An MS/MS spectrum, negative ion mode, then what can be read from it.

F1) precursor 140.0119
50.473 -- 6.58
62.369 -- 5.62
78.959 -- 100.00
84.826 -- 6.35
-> C2H7NO4P-; most likely C2H8NO4P as [M-H]-. No structure assigned. Likely class: Organic phosphoric acids and derivatives. This scan alone may not settle the call. Elutes at 608 s. Energy setting: 40.
Ranked candidates for C2H8NO4P [M-H]-: Ethanolamine phosphate, NCCOP(=O)(O)O, p=0.33; [methoxy(methyl)amino]phosphonic acid, CON(C)P(=O)(O)O, p=0.03; none of these, p=0.64

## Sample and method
MS platform: Thermo Q Exactive HF-X Orbitrap
Preparation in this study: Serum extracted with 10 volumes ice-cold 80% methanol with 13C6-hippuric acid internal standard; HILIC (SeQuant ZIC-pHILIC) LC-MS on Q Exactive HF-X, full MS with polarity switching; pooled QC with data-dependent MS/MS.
Method: negative ion data-dependent MS/MS
Run type: pooled QC
Sample: material: Blood (serum); chromatography: HILIC; SeQuant ZIC- pHILIC (150 x 2.1mm,5um)
Data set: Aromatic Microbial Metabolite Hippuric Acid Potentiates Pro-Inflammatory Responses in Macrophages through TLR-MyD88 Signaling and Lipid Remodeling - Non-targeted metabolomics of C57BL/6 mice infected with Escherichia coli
